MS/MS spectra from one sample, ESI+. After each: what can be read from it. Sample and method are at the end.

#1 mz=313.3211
81.0685 (4, C6H9+), 83.0837 (2), 93.0686 (3), 105.0691 (3), 107.0821 (3), 109.0992 (11, C8H13+), 121.0992 (6, C9H13+), 123.1143 (3), 131.0827 (2), 133.1006 (3), 135.1163 (3), 155.1071 (4), 195.1351 (3), 211.2036 (3), 268.2621 (100, C17H34NO+), 269.2638 (15), 295.2280 (4), 313.3209 (7, precursor)
Result: [M+H]+ of C19H40N2O; probably N-[3-(dimethylamino)propyl]tetradecanamide, CCCCCCCCCCCCCC(=O)NCCCN(C)C or a near isomer. Class: Fatty Acyls. RT 5.8 min.
Ranked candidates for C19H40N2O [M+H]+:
- N-[3-(dimethylamino)propyl]tetradecanamide, CCCCCCCCCCCCCC(=O)NCCCN(C)C: 78%
- none of these: 22%

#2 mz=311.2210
67.0526 (9), 91.0517 (16), 93.0686 (7, C7H9+), 109.1008 (9, C8H13+), 131.0477 (10, C9H7O+), 133.0992 (7, C10H13+), 141.0688 (41, C11H9+), 142.0725 (9), 161.0962 (7), 169.0636 (60), 170.0687 (7), 197.0580 (9), 199.0719 (7), 227.0699 (22), 268.2632 (7), 275.1953 (9), 293.2084 (100, C18H29O3+), 294.2119 (10)
Result: Ion C18H31O4+, likely [M+H]+ of C18H30O4; structure open. RT 6.0 min.

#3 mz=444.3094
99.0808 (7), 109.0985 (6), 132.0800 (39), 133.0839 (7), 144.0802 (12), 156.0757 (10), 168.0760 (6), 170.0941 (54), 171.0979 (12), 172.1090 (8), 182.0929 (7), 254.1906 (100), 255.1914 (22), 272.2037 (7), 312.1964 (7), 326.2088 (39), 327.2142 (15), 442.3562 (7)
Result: Fragments with one fitting formula: 144.0802 C10H10N+, 132.0800 C9H10N+. RT 6.5 min.

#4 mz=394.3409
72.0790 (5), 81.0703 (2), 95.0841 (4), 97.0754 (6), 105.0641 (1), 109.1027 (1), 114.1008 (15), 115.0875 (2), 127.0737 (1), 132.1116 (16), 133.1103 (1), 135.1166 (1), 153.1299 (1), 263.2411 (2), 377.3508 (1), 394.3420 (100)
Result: Fragments with one fitting formula: 135.1166 C10H15+, 132.1116 C5H14N3O+, 114.1008 C5H12N3+, 105.0641 C3H9N2O2+, 97.0754 C5H9N2+, 95.0841 C7H11+. Ranked ion formulas (unconfirmed): C23H44N3O2+ (58% of fragment height). RT 6.8 min.

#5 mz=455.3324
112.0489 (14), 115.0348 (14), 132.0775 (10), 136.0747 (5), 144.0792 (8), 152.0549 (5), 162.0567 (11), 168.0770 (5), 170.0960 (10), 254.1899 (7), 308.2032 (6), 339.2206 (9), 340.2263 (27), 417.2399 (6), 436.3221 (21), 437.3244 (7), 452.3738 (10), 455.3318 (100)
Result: Fragments with one fitting formula: 170.0960 C12H12N+, 144.0792 C10H10N+, 136.0747 C8H10NO+, 112.0489 C4H6N3O+. RT 7.1 min.

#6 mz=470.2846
85.0293 (3), 85.1015 (3), 95.0219 (3), 95.0848 (4, C7H11+), 109.1007 (3), 112.0489 (100, C4H6N3O+), 113.0503 (8), 239.2369 (14), 295.3228 (3), 467.3884 (6), 468.4172 (4), 470.2830 (5, precursor)
Result: Ion formula probably C23H40N3O7+. RT 7.4 min.
Ranked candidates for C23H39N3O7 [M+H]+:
- CCCCCCCCCCCCCOC(=O)Nc1ccn(C2OC(CO)C(O)C2O)c(=O)n1: 40%
- none of these: 60%

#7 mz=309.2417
79.0532 (28, C6H7+), 81.0692 (24, C6H9+), 91.0531 (32, C7H7+), 93.0685 (62, C7H9+), 95.0844 (34, C7H11+), 105.0682 (23, C8H9+), 107.0842 (48, C8H11+), 109.1002 (23, C8H13+), 119.0845 (25, C9H11+), 121.0999 (26, C9H13+), 133.0995 (24, C10H13+), 135.1152 (43, C10H15+), 151.1106 (61, C10H15O+), 153.1253 (20, C10H17O+), 161.1311 (32, C12H17+), 163.1101 (17, C11H15O+), 179.1422 (100, C12H19O+), 277.2152 (22, C18H29O2+)
Result: Probably FA 18:3;O methyl ester, C19H32O3, as [M+H]+. RT 7.5 min.

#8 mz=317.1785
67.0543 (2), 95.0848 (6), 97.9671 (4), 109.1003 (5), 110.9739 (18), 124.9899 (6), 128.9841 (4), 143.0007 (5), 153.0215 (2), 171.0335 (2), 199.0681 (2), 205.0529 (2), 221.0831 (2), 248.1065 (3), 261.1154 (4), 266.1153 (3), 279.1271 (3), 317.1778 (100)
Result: Precursor loses C4H8 to 261.1154. Fragments with one fitting formula: 109.1003 C8H13+, 95.0848 C7H11+, 67.0543 C5H7+. RT 7.5 min.

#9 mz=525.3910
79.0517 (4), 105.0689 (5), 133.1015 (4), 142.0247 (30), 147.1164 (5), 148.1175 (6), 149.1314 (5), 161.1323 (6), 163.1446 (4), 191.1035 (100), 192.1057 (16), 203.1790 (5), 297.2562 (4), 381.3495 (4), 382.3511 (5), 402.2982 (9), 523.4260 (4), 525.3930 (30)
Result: Fragments with one fitting formula: 149.1314 C11H17+, 147.1164 C11H15+. RT 7.6 min.

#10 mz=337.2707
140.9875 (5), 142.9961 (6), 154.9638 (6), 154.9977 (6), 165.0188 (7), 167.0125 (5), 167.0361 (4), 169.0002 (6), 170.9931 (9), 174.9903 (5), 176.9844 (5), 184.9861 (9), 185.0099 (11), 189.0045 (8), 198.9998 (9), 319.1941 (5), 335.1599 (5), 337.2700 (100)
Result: The ion is C19H38NaO3+. This ion alone may not settle the call. RT 7.9 min.

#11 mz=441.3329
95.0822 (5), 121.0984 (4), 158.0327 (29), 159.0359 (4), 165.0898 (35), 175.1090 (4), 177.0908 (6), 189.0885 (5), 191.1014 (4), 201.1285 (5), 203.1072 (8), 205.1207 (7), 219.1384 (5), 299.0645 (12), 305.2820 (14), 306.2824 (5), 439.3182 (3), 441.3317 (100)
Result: Not annotated. RT 8.2 min.

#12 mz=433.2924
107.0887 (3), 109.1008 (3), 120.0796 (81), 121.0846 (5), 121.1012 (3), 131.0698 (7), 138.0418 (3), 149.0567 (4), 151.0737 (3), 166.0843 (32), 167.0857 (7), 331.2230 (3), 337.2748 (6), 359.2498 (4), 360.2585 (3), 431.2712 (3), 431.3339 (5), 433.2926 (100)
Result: Fragments with one fitting formula: 131.0698 C6H11O3+, 120.0796 C8H10N+. RT 8.3 min.

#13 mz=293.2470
67.0536 (26, C5H7+), 79.0531 (20, C6H7+), 81.0694 (87, C6H9+), 93.0682 (23, C7H9+), 95.0843 (100, C7H11+), 107.0841 (22, C8H11+), 109.0999 (69, C8H13+), 121.1000 (19, C9H13+), 123.1156 (26, C9H15+), 131.0846 (17, C10H11+), 133.0996 (15, C10H13+), 135.1158 (21, C10H15+), 145.1005 (17, C11H13+), 147.1153 (14, C11H15+), 149.1309 (18, C11H17+), 159.1164 (14, C12H15+), 163.1465 (12, C12H19+), 173.1314 (14)
Result: A weak lead: FA 18:3 methyl ester, C19H32O2, [M+H]+. RT 8.4 min.

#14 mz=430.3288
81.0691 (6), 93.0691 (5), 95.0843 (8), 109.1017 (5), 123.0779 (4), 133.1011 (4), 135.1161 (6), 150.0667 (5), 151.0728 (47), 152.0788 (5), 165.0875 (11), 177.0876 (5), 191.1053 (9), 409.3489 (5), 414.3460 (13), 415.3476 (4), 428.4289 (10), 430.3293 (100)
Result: Fragments with one fitting formula: 135.1161 C10H15+, 95.0843 C7H11+, 93.0691 C7H9+, 81.0691 C6H9+. RT 8.5 min.

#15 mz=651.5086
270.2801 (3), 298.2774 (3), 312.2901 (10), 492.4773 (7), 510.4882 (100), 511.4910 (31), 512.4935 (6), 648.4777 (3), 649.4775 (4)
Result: A weak lead: PE-Cer 32:0;O3, C34H71N2O7P, [M+H]+. RT 8.5 min.

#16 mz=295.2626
81.0687 (56, C6H9+), 83.0847 (36, C6H11+), 91.0531 (33, C7H7+), 93.0689 (43, C7H9+), 95.0844 (100, C7H11+), 97.1008 (30, C7H13+), 105.0688 (36, C8H9+), 107.0842 (40, C8H11+), 109.0997 (65, C8H13+), 119.0845 (45, C9H11+), 121.0997 (37, C9H13+), 133.0998 (72, C10H13+), 135.1154 (31, C10H15+), 147.1156 (53, C11H15+), 149.1314 (32, C11H17+), 161.1310 (46, C12H17+), 163.1464 (29, C12H19+), 245.2253 (46, C18H29+)
Result: Ion C19H35O2+, likely [M+H]+ of C19H34O2; structure open. Class: Fatty Acyls. RT 8.8 min.

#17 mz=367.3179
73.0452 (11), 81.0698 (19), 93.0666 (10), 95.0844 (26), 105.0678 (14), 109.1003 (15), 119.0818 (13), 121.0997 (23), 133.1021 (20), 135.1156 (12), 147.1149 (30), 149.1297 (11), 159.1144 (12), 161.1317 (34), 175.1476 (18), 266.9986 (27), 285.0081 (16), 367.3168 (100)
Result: Fragments with one fitting formula: 161.1317 C12H17+, 147.1149 C11H15+, 135.1156 C10H15+, 121.0997 C9H13+, 109.1003 C8H13+, 95.0844 C7H11+, 81.0698 C6H9+. RT 8.8 min.

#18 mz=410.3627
86.0953 (67, C5H12N+), 87.0983 (7), 93.0681 (2), 95.0838 (3), 107.0838 (3), 109.1005 (3), 121.1007 (4, C9H13+), 133.0993 (3), 135.1149 (4, C10H15+), 146.1164 (100, C7H16NO2+), 147.1198 (11), 148.0744 (3), 179.1034 (3), 185.0107 (2)
Result: [M+H]+ of C25H47NO3; a weak lead is CCCCCCCCC=CCCCCCCCC(=O)NC(CC(C)C)C(=O)OC or something close to it. Class: Carboxylic acids and derivatives. RT 8.8 min.
Ranked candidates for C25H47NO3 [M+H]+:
- CCCCCCCCC=CCCCCCCCC(=O)NC(CC(C)C)C(=O)OC: 59%
- none of these: 41%

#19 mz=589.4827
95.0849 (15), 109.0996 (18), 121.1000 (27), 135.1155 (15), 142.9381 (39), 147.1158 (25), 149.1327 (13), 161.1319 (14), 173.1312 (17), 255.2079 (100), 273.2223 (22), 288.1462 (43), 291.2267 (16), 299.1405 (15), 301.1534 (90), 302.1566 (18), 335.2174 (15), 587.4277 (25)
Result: Ion formula probably C37H65O5+. RT 8.9 min.

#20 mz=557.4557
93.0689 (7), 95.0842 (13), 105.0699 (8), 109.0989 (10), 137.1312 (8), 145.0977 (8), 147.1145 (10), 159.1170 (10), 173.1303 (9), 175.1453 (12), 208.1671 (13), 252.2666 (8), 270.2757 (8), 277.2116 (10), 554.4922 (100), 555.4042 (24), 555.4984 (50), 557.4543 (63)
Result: Ion formula probably C36H61O4+. Some main peaks are unassigned, so the spectrum may be mixed. RT 9.0 min.

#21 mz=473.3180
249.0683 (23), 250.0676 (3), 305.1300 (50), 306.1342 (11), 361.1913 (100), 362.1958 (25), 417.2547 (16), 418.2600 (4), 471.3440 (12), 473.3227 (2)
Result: Ion C29H46O3P+, likely [M+H]+ of C29H45O3P; structure open. RT 9.0 min.

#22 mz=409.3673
69.0691 (97, C5H9+), 81.0686 (30, C6H9+), 95.0839 (47, C7H11+), 97.1004 (22, C7H13+), 107.0840 (29, C8H11+), 109.0999 (69, C8H13+), 111.1153 (100, C8H15+), 121.1009 (33, C9H13+), 123.1155 (28, C9H15+), 129.1260 (33, C8H17O+), 135.1150 (22, C10H15+), 147.1168 (41), 149.1321 (22, C11H17+), 151.0739 (22, C9H11O2+), 161.1310 (24, C12H17+), 163.1466 (31, C12H19+), 245.2256 (39), 263.2355 (51, C18H31O+)
Result: Ion C26H49O3+, likely [M+H]+ of C26H48O3; structure open. Class: Fatty Acyls. RT 9.1 min.
Ranked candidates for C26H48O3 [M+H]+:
- CCCCCC=CCC=CCCCCCCCC(=O)OCCCCCCCCO (in silico): 10%
- octyl (9Z,12Z)-18-hydroxyoctadeca-9,12-dienoate, CCCCCCCCOC(=O)CCCCCCCC=CCC=CCCCCCO: 4%
- none of these: 86%

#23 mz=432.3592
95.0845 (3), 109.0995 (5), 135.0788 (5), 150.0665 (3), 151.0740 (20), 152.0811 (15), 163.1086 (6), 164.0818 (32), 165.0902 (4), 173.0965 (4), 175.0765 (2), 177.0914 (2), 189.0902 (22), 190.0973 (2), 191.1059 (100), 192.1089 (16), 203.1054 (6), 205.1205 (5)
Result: Fragments with one fitting formula: 109.0995 C8H13+. Ranked ion formulas (unconfirmed): C24H51NO3P+ (78% of fragment height). RT 9.1 min.

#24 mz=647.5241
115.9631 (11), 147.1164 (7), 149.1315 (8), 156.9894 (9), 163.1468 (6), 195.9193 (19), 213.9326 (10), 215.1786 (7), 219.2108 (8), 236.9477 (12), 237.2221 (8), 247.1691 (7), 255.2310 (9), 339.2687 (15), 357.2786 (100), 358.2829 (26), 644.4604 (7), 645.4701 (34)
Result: Fragments with one fitting formula: 163.1468 C12H19+, 149.1315 C11H17+, 147.1164 C11H15+. RT 9.1 min.

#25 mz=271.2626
69.0690 (14, C5H9+), 71.0855 (10, C5H11+), 79.0530 (9, C6H7+), 81.0681 (14), 83.0839 (15, C6H11+), 89.0595 (15), 95.0849 (24, C7H11+), 97.1019 (15), 103.0733 (50), 107.0845 (13, C8H11+), 111.0821 (8), 117.0891 (21, C6H13O2+), 125.0996 (8), 131.1039 (11), 135.1145 (9), 145.1207 (9, C8H17O2+), 149.1317 (10, C11H17+), 271.2617 (100, precursor)
Result: Ion C17H35O2+, likely [M+H]+ of C17H34O2; structure open. RT 9.1 min.

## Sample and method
Organism or sample type: Homo sapiens
MS platform: maXis
Preparation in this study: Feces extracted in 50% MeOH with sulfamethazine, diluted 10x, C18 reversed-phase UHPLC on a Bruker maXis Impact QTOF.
Material: feces
Treatment: no buffer
Clinical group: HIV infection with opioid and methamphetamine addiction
Extract: 50% methanol
Method: C18 RP-UHPLC, Bruker maXis Impact
Project: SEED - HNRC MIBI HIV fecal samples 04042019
Keywords: CMI, SEED, HIV, fecal, Human
